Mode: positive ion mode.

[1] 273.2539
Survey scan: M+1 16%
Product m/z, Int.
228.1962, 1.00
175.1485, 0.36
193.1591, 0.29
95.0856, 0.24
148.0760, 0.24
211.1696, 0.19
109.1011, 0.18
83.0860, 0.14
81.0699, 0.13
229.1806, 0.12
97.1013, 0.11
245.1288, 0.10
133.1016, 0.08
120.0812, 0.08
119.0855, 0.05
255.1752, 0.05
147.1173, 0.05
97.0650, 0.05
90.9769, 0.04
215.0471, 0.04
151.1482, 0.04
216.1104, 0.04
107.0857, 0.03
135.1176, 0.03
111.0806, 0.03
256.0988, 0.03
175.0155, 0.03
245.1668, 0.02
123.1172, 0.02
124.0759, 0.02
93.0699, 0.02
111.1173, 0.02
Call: Tentative composition C15H33N2O2+. This ion alone may not settle the call. Observed at 0.5 min. CE 30.
Assigned peaks: 81.0699 = C6H9+ loss of C9H24N2O2 | 83.0860 = C6H11+ loss of C9H22N2O2 | 95.0856 = C7H11+ loss of C8H22N2O2 | 97.0650 = C6H9O+ loss of C9H24N2O | 97.1013 = C7H13+ loss of C8H20N2O2 | 109.1011 = C8H13+ loss of C7H20N2O2 | 119.0855 = C9H11+ loss of C6H22N2O2 | 120.0812 = C8H10N+ loss of C7H23NO2 | 133.1016 = C10H13+ loss of C5H20N2O2 | 147.1173 = C11H15+ loss of C4H18N2O2 | 228.1962 = C13H26NO2+ loss of C2H7N

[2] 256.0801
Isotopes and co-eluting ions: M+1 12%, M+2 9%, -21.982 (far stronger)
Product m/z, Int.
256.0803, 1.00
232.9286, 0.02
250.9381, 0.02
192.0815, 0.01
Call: Ion formula C10H19NNaOS2+; adduct and structure open. This ion alone may not settle the call. Observed at 0.6 min. CE 30.

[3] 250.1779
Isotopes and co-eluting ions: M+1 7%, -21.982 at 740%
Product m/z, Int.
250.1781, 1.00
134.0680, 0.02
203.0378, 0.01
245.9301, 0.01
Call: Ion formula C13H25NNaO2+; adduct and structure open. This ion alone may not settle the call. Observed at 0.6 min. CE 30.

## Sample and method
Species: Arabidopsis thaliana
MS platform: Thermo Q Exactive HF hybrid Orbitrap
Method: lipidomics, CSH C18, positive mode
Material: plant tissue
Title: Arabidopsis Nit1 knockout metabolomics
Repository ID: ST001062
